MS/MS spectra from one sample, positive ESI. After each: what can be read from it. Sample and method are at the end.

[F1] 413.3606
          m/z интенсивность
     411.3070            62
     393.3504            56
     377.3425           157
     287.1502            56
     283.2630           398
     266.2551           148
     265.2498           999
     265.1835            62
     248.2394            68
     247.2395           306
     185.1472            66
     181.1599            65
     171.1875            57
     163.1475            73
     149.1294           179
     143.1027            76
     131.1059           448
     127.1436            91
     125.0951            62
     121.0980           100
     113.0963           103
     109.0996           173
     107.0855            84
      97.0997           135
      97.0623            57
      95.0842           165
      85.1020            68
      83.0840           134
By mass alone: 163.1475 C12H19+, 131.1059 C7H15O2+, 125.0951 C8H13O+, 107.0855 C8H11+. Observed at 507 s.

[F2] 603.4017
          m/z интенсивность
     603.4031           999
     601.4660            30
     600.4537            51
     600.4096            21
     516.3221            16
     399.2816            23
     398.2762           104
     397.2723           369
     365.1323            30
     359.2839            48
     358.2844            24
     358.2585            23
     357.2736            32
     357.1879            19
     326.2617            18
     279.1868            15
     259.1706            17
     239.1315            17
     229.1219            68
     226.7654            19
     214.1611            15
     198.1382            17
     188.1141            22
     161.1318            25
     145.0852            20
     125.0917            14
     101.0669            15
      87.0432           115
By mass alone: 161.1318 C12H17+, 145.0852 C7H13O3+, 87.0432 C4H7O2+. Observed at 477 s.

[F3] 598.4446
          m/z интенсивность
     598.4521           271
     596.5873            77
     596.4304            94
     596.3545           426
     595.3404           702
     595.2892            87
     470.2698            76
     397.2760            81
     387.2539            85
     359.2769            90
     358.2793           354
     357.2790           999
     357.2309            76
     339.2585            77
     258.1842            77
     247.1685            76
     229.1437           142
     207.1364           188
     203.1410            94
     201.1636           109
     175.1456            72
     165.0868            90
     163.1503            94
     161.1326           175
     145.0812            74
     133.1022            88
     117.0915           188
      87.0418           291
Tentative composition C37H60NO5+. This scan alone may not settle the call. Observed at 478 s.

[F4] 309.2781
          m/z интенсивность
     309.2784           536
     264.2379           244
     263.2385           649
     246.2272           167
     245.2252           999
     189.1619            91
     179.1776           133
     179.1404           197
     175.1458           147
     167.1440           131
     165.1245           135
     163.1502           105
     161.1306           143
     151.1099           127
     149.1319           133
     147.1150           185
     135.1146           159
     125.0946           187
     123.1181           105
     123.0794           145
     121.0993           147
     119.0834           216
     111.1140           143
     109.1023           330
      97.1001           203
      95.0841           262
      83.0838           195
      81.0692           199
By mass alone: 149.1319 C11H17+, 123.0794 C8H11O+, 97.1001 C7H13+, 81.0692 C6H9+. Observed at 503 s.

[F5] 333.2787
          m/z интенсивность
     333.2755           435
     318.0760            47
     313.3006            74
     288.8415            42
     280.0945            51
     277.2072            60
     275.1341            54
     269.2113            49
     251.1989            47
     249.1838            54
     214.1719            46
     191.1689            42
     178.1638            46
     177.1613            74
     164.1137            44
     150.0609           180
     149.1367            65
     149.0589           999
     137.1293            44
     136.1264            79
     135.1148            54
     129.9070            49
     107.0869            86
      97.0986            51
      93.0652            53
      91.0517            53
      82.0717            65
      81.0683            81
Tentative composition C22H37O2+. Confidence 0.84. Observed at 455 s.
Chance of each structure for C22H36O2 [M+H]+: 34% Ganaxolone, CC(=O)C1CCC2C3CCC4CC(C)(O)CCC4(C)C3CCC12C; 5% CC(=O)C1CCC2C3CCC4(C)CC(O)CCC4(C)C3CCC12C; 4% 5alpha-Androstan-17beta-ol propionate, CCC(=O)OC1CCC2C3CCC4CCCCC4(C)C3CCC12C; 57% none of these
Peak assignments: 149.0589: C9H9O2+; 249.1838: C16H25O2+; 251.1989: C16H27O2+; 333.2755: C22H37O2+ precursor

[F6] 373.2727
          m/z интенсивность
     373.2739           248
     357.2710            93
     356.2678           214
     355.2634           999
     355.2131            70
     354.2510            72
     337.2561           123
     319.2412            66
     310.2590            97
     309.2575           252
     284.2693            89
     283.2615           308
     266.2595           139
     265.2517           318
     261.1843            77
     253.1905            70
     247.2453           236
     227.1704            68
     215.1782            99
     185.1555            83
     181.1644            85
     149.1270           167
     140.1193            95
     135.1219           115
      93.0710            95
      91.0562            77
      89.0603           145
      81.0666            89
Ion formula C24H37O3+; adduct and structure open. Observed at 465 s.

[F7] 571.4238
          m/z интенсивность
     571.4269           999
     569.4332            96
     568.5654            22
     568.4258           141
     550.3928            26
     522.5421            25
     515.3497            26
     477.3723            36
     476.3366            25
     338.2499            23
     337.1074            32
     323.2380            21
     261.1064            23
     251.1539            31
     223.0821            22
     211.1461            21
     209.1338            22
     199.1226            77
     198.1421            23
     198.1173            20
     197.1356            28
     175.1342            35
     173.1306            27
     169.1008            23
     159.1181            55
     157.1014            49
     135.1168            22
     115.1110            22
By mass alone: 169.1008 C13H13+, 115.1110 C7H15O+. Observed at 509 s.

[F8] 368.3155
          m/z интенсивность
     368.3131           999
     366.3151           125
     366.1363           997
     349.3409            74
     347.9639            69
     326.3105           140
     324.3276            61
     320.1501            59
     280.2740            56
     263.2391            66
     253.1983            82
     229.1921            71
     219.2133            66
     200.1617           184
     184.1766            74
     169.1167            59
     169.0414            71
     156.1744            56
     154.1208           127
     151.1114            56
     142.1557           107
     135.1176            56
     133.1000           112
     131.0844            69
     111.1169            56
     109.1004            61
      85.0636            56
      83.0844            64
By mass alone: 156.1744 C10H22N+, 151.1114 C10H15O+, 133.1000 C10H13+, 131.0844 C10H11+, 109.1004 C8H13+. Observed at 468 s.

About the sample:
Organism or sample type: Homo sapiens
Mass spectrometer: maXis
Study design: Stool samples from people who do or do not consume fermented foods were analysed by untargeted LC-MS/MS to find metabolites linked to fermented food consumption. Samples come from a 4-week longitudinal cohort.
Material: feces
Data set: Danone fermentation study
